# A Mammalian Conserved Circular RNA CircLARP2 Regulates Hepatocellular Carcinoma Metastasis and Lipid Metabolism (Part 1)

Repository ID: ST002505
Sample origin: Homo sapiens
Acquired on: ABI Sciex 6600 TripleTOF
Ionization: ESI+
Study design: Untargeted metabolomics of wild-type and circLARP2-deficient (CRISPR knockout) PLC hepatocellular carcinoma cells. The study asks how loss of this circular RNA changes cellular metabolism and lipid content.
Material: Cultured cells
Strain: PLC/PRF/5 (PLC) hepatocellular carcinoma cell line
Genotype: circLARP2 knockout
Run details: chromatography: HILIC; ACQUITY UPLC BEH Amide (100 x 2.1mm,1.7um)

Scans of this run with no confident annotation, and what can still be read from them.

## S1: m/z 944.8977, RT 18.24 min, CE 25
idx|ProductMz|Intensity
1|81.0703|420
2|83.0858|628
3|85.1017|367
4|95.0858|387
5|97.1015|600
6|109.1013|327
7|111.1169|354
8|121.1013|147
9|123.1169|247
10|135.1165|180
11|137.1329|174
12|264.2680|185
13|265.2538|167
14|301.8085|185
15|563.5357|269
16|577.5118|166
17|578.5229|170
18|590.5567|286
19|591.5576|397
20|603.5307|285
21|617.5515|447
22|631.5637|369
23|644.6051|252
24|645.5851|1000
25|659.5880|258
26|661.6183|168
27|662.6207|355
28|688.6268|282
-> Composition C61H118NO5+; not identified further. Class: Glycerolipids. A better scan would help confirm this. Estimated probability 0.90.
Peak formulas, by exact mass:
- m/z 617.5515 C40H73O4+
- m/z 264.2680 C18H34N+
- m/z 137.1329 C10H17+
- m/z 135.1165 C10H15+
- m/z 123.1169 C9H15+
- m/z 121.1013 C9H13+
- m/z 111.1169 C8H15+
- m/z 109.1013 C8H13+
- m/z 97.1015 C7H13+
- m/z 95.0858 C7H11+
- m/z 85.1017 C6H13+
- m/z 83.0858 C6H11+
- m/z 81.0703 C6H9+

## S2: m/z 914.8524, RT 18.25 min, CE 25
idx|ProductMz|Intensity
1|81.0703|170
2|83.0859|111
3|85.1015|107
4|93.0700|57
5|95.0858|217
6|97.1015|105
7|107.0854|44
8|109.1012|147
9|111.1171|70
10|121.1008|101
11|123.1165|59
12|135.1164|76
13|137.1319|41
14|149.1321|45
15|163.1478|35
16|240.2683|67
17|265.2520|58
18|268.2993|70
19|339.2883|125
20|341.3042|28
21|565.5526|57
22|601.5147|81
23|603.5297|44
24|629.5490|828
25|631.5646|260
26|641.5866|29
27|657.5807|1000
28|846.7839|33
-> Ion formula probably C59H112NO5+.
Peak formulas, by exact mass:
- m/z 657.5807 C43H77O4+
- m/z 631.5646 C41H75O4+
- m/z 629.5490 C41H73O4+
- m/z 268.2993 C18H38N+
- m/z 265.2520 C18H33O+
- m/z 240.2683 C16H34N+
- m/z 149.1321 C11H17+
- m/z 137.1319 C10H17+
- m/z 135.1164 C10H15+
- m/z 123.1165 C9H15+
- m/z 121.1008 C9H13+
- m/z 111.1171 C8H15+
- m/z 109.1012 C8H13+
- m/z 107.0854 C8H11+
- m/z 97.1015 C7H13+
- m/z 95.0858 C7H11+
- m/z 93.0700 C7H9+
- m/z 85.1015 C6H13+
- m/z 83.0859 C6H11+
- m/z 81.0703 C6H9+

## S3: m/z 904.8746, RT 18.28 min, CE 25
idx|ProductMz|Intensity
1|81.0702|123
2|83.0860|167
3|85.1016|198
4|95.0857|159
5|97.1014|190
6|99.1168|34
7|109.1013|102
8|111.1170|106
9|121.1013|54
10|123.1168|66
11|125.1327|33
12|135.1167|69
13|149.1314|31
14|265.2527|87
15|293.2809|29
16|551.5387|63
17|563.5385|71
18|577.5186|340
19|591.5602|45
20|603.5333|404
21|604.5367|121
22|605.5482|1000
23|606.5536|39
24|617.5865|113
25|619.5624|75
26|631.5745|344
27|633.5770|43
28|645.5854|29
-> Fragments with one fitting formula: 135.1167 C10H15+, 123.1168 C9H15+, 121.1013 C9H13+, 111.1170 C8H15+, 109.1013 C8H13+, 97.1014 C7H13+, 95.0857 C7H11+, 85.1016 C6H13+, 83.0860 C6H11+, 81.0702 C6H9+.

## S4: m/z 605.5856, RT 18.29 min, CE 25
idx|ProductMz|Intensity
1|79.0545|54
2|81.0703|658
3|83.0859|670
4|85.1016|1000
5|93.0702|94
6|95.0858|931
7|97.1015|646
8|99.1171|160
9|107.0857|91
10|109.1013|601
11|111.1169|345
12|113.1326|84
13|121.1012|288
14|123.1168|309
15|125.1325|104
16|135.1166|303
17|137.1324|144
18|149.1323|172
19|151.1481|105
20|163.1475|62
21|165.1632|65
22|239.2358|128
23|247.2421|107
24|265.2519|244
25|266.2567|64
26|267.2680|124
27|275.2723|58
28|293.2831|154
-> Tentative formulas, best first: C40H77O3+ 0.91. Top candidate: [M+H]+ of C40H76O3. Assuming C40H77O3+: fragments: 293.2831 C20H37O+, 267.2680 C18H35O+, 265.2519 C18H33O+, 247.2421 C18H31+, 165.1632 C12H21+, 163.1475 C12H19+, 151.1481 C11H19+, 149.1323 C11H17+, 137.1324 C10H17+, 135.1166 C10H15+, 125.1325 C9H17+, 123.1168 C9H15+, 121.1012 C9H13+, 113.1326 C8H17+, 111.1169 C8H15+, 109.1013 C8H13+, 107.0857 C8H11+, 99.1171 C7H15+, 97.1015 C7H13+, 95.0858 C7H11+, 93.0702 C7H9+, 85.1016 C6H13+, 83.0859 C6H11+, 81.0703 C6H9+, 79.0545 C6H7+. The spectrum may be mixed.

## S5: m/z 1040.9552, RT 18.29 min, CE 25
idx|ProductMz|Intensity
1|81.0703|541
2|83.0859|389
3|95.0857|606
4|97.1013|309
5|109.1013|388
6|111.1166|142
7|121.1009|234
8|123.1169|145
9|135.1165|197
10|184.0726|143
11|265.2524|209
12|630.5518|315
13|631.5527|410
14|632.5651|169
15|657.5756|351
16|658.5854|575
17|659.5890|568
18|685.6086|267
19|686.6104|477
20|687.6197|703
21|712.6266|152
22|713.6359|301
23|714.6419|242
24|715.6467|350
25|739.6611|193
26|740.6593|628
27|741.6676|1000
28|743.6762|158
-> Ion formula probably C67H126NO6+.

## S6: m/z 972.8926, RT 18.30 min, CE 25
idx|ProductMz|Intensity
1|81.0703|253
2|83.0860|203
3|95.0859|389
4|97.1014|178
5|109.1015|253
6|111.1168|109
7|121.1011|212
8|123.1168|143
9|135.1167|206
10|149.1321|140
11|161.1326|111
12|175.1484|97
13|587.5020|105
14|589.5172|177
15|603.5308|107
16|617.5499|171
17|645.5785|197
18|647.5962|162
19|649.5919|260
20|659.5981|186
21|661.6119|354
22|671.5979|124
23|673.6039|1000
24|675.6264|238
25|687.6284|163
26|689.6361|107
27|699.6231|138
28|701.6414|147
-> Composition C62H118NO6+; not identified further. Class: Glycerolipids. Estimated probability 0.99.
Peak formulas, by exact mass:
- m/z 687.6284 C45H83O4+
- m/z 671.5979 C44H79O4+
- m/z 661.6119 C43H81O4+
- m/z 659.5981 C43H79O4+
- m/z 647.5962 C42H79O4+
- m/z 617.5499 C40H73O4+
- m/z 587.5020 C38H67O4+
- m/z 175.1484 C13H19+
- m/z 161.1326 C12H17+
- m/z 149.1321 C11H17+
- m/z 135.1167 C10H15+
- m/z 123.1168 C9H15+
- m/z 121.1011 C9H13+
- m/z 111.1168 C8H15+
- m/z 109.1015 C8H13+
- m/z 97.1014 C7H13+
- m/z 95.0859 C7H11+
- m/z 83.0860 C6H11+
- m/z 81.0703 C6H9+

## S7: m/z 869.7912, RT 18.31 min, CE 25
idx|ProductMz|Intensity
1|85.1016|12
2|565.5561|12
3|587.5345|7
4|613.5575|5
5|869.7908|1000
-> Ion formula probably C55H106NaO5+.
Peak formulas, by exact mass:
- m/z 869.7908 precursor
- m/z 565.5561 C37H73O3+
- m/z 85.1016 C6H13+

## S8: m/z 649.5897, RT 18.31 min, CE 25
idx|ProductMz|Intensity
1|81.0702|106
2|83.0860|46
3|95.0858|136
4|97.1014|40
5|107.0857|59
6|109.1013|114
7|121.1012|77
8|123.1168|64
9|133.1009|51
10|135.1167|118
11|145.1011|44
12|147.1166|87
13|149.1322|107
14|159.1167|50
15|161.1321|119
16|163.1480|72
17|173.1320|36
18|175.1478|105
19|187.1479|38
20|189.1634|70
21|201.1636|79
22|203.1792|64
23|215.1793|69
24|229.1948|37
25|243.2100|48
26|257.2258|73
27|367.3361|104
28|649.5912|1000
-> Ion formula probably C45H77O2+. Estimated probability 0.89.
Peak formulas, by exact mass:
- m/z 649.5912 precursor
- m/z 367.3361 C27H43+
- m/z 257.2258 C19H29+
- m/z 243.2100 C18H27+
- m/z 229.1948 C17H25+
- m/z 215.1793 C16H23+
- m/z 203.1792 C15H23+
- m/z 201.1636 C15H21+
- m/z 189.1634 C14H21+
- m/z 187.1479 C14H19+
- m/z 175.1478 C13H19+
- m/z 173.1320 C13H17+
- m/z 163.1480 C12H19+
- m/z 161.1321 C12H17+
- m/z 159.1167 C12H15+
- m/z 149.1322 C11H17+
- m/z 147.1166 C11H15+
- m/z 145.1011 C11H13+
- m/z 135.1167 C10H15+
- m/z 133.1009 C10H13+
- m/z 123.1168 C9H15+
- m/z 121.1012 C9H13+
- m/z 109.1013 C8H13+
- m/z 107.0857 C8H11+
- m/z 97.1014 C7H13+
- m/z 95.0858 C7H11+
- m/z 83.0860 C6H11+
- m/z 81.0702 C6H9+

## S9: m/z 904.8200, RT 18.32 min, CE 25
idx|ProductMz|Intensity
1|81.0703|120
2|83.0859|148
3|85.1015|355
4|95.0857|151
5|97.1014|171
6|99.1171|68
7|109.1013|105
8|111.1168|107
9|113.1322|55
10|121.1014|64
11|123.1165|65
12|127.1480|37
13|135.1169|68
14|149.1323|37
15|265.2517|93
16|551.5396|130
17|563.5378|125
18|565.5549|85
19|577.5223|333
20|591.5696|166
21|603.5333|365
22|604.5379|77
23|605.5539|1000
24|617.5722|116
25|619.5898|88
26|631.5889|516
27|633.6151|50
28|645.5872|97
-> Ion formula probably C57H108NO6+. What was isolated is the M+2 isotope of that ion. Estimated probability 0.74. The spectrum may be mixed.

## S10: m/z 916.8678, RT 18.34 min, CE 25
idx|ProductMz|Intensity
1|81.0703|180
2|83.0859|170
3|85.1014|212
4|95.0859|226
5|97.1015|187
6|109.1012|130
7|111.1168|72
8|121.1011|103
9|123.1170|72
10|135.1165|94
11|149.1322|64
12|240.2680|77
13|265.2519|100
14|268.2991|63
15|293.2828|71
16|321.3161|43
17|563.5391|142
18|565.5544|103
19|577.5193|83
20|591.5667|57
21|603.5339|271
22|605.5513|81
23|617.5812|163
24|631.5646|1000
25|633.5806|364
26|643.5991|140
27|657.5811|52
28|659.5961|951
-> Ion formula probably C59H114NO5+.
Peak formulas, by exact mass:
- m/z 659.5961 C43H79O4+
- m/z 633.5806 C41H77O4+
- m/z 631.5646 C41H75O4+
- m/z 605.5513 C39H73O4+
- m/z 603.5339 C39H71O4+
- m/z 577.5193 C37H69O4+
- m/z 565.5544 C37H73O3+
- m/z 563.5391 C37H71O3+
- m/z 321.3161 C22H41O+
- m/z 268.2991 C18H38N+
- m/z 265.2519 C18H33O+
- m/z 240.2680 C16H34N+
- m/z 149.1322 C11H17+
- m/z 135.1165 C10H15+
- m/z 123.1170 C9H15+
- m/z 121.1011 C9H13+
- m/z 111.1168 C8H15+
- m/z 109.1012 C8H13+
- m/z 97.1015 C7H13+
- m/z 95.0859 C7H11+
- m/z 85.1014 C6H13+
- m/z 83.0859 C6H11+
- m/z 81.0703 C6H9+

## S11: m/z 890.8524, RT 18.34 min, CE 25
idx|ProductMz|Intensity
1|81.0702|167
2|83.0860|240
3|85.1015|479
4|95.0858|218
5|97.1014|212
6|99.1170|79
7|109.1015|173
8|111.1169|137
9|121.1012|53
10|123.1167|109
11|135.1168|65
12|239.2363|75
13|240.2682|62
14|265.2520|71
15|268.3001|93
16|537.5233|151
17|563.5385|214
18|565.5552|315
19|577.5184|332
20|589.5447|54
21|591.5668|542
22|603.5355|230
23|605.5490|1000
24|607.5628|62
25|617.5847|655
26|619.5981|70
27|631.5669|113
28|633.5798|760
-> Ion formula probably C57H112NO5+.
Peak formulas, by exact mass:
- m/z 605.5490 C39H73O4+
- m/z 577.5184 C37H69O4+
- m/z 565.5552 C37H73O3+
- m/z 563.5385 C37H71O3+
- m/z 537.5233 C35H69O3+
- m/z 268.3001 C18H38N+
- m/z 265.2520 C18H33O+
- m/z 240.2682 C16H34N+
- m/z 239.2363 C16H31O+
- m/z 135.1168 C10H15+
- m/z 123.1167 C9H15+
- m/z 121.1012 C9H13+
- m/z 111.1169 C8H15+
- m/z 109.1015 C8H13+
- m/z 99.1170 C7H15+
- m/z 97.1014 C7H13+
- m/z 95.0858 C7H11+
- m/z 85.1015 C6H13+
- m/z 83.0860 C6H11+
- m/z 81.0702 C6H9+

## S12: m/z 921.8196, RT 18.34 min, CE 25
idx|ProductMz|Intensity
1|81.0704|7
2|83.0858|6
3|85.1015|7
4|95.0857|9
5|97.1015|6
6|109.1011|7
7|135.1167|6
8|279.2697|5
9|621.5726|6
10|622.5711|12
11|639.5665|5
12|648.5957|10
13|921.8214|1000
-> Ion formula probably C59H110NaO5+. Another ion of the same compound would help confirm this. Estimated probability 0.73.
Peak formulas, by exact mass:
- m/z 921.8214 precursor
- m/z 135.1167 C10H15+
- m/z 109.1011 C8H13+
- m/z 97.1015 C7H13+
- m/z 95.0857 C7H11+
- m/z 85.1015 C6H13+
- m/z 83.0858 C6H11+
- m/z 81.0704 C6H9+

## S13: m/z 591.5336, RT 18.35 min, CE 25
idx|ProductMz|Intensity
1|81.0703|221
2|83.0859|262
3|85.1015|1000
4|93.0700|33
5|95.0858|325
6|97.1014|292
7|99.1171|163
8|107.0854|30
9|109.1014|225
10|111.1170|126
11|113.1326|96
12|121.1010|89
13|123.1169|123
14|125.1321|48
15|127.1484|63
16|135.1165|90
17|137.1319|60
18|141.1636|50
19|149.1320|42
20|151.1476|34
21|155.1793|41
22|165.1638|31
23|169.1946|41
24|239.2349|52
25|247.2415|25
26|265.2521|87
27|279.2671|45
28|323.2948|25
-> C38H71O4+; most likely C38H72O5 as [M+H-H2O]+. No structure assigned. Class: Glycerolipids. Estimated probability 0.90. The spectrum may be mixed.
Peak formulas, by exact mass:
- m/z 265.2521 C18H33O+
- m/z 169.1946 C12H25+
- m/z 155.1793 C11H23+
- m/z 149.1320 C11H17+
- m/z 141.1636 C10H21+
- m/z 137.1319 C10H17+
- m/z 135.1165 C10H15+
- m/z 127.1484 C9H19+
- m/z 125.1321 C9H17+
- m/z 123.1169 C9H15+
- m/z 121.1010 C9H13+
- m/z 113.1326 C8H17+
- m/z 111.1170 C8H15+
- m/z 109.1014 C8H13+
- m/z 99.1171 C7H15+
- m/z 97.1014 C7H13+
- m/z 95.0858 C7H11+
- m/z 85.1015 C6H13+
- m/z 83.0859 C6H11+
- m/z 81.0703 C6H9+

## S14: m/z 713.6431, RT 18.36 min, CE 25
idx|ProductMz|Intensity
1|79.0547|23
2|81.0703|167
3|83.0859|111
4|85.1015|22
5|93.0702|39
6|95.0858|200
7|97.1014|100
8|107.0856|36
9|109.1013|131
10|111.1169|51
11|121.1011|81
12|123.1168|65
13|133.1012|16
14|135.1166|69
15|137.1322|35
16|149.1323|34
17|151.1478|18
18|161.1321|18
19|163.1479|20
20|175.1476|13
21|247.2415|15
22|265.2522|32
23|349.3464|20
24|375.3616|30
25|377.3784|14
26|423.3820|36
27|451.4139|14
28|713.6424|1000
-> Ion formula probably C47H85O4+. Estimated probability 0.68.
Peak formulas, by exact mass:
- m/z 713.6424 precursor
- m/z 451.4139 C29H55O3+
- m/z 377.3784 C26H49O+
- m/z 375.3616 C26H47O+
- m/z 349.3464 C24H45O+
- m/z 265.2522 C18H33O+
- m/z 247.2415 C18H31+
- m/z 175.1476 C13H19+
- m/z 163.1479 C12H19+
- m/z 161.1321 C12H17+
- m/z 151.1478 C11H19+
- m/z 149.1323 C11H17+
- m/z 137.1322 C10H17+
- m/z 135.1166 C10H15+
- m/z 133.1012 C10H13+
- m/z 123.1168 C9H15+
- m/z 121.1011 C9H13+
- m/z 111.1169 C8H15+
- m/z 109.1013 C8H13+
- m/z 107.0856 C8H11+
- m/z 97.1014 C7H13+
- m/z 95.0858 C7H11+
- m/z 93.0702 C7H9+
- m/z 85.1015 C6H13+
- m/z 83.0859 C6H11+
- m/z 81.0703 C6H9+
- m/z 79.0547 C6H7+

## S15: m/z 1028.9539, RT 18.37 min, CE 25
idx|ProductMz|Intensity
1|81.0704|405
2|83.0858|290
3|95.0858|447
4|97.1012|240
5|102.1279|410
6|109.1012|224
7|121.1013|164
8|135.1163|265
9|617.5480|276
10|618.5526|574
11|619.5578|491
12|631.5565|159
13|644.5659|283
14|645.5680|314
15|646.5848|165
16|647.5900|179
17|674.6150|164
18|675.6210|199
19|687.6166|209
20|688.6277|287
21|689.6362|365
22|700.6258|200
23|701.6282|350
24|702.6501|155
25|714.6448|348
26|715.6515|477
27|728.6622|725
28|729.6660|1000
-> Ion formula probably C66H126NO6+.

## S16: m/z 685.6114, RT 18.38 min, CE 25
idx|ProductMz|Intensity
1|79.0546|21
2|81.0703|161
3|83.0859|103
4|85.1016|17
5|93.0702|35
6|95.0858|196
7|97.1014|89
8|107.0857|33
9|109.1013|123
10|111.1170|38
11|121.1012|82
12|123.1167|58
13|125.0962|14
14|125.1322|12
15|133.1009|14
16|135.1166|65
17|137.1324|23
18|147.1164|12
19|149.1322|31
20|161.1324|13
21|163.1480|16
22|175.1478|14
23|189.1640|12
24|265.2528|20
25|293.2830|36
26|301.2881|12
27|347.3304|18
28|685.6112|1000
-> C45H81O4+; most likely C45H82O5 as [M+H-H2O]+. No structure assigned. A better scan would help confirm this. Estimated probability 0.87.
Peak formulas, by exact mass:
- m/z 685.6112 precursor
- m/z 347.3304 C24H43O+
- m/z 265.2528 C18H33O+
- m/z 189.1640 C14H21+
- m/z 175.1478 C13H19+
- m/z 163.1480 C12H19+
- m/z 161.1324 C12H17+
- m/z 149.1322 C11H17+
- m/z 147.1164 C11H15+
- m/z 137.1324 C10H17+
- m/z 135.1166 C10H15+
- m/z 133.1009 C10H13+
- m/z 125.1322 C9H17+
- m/z 125.0962 C8H13O+
- m/z 123.1167 C9H15+
- m/z 121.1012 C9H13+
- m/z 111.1170 C8H15+
- m/z 109.1013 C8H13+
- m/z 107.0857 C8H11+
- m/z 97.1014 C7H13+
- m/z 95.0858 C7H11+
- m/z 93.0702 C7H9+
- m/z 85.1016 C6H13+
- m/z 83.0859 C6H11+
- m/z 81.0703 C6H9+
- m/z 79.0546 C6H7+

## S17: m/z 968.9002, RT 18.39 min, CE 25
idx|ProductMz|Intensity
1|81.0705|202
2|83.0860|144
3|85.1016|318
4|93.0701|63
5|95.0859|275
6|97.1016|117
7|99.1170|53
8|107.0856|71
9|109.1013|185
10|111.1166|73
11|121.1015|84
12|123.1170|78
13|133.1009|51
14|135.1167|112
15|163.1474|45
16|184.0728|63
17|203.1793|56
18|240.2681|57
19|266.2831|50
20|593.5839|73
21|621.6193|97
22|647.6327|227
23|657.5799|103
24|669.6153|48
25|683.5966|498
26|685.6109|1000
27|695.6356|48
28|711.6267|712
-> Ion formula probably C63H118NO5+. Another ion of the same compound would help confirm this. Estimated probability 0.65.
Peak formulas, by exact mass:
- m/z 711.6267 C47H83O4+
- m/z 695.6356 C47H83O3+
- m/z 683.5966 C45H79O4+
- m/z 657.5799 C43H77O4+
- m/z 647.6327 C43H83O3+
- m/z 621.6193 C41H81O3+
- m/z 240.2681 C16H34N+
- m/z 203.1793 C15H23+
- m/z 163.1474 C12H19+
- m/z 135.1167 C10H15+
- m/z 133.1009 C10H13+
- m/z 123.1170 C9H15+
- m/z 121.1015 C9H13+
- m/z 111.1166 C8H15+
- m/z 109.1013 C8H13+
- m/z 107.0856 C8H11+
- m/z 99.1170 C7H15+
- m/z 97.1016 C7H13+
- m/z 95.0859 C7H11+
- m/z 93.0701 C7H9+
- m/z 85.1016 C6H13+
- m/z 83.0860 C6H11+
- m/z 81.0705 C6H9+

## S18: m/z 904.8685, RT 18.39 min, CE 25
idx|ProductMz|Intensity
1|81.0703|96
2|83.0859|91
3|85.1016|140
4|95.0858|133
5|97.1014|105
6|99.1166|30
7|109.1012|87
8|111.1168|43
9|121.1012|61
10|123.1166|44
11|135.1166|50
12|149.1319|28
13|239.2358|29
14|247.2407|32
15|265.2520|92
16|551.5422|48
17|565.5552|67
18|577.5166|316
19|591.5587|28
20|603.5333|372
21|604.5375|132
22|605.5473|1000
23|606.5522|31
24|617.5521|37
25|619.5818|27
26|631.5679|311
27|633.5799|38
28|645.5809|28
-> Ion formula probably C58H114NO5+. Another ion of the same compound would help confirm this. The spectrum may be mixed.

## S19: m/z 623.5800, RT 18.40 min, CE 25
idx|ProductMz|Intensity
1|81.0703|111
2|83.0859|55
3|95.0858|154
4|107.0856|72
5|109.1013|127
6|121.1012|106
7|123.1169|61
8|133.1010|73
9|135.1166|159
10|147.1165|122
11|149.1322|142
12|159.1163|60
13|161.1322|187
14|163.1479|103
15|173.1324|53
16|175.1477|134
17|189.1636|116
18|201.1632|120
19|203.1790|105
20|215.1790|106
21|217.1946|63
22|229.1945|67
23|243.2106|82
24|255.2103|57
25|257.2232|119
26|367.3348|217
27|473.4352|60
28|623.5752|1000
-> Fragments with one fitting formula: 173.1324 C13H17+, 163.1479 C12H19+, 161.1322 C12H17+, 149.1322 C11H17+, 147.1165 C11H15+, 135.1166 C10H15+, 133.1010 C10H13+, 123.1169 C9H15+, 121.1012 C9H13+, 109.1013 C8H13+, 107.0856 C8H11+, 95.0858 C7H11+, 83.0859 C6H11+, 81.0703 C6H9+.
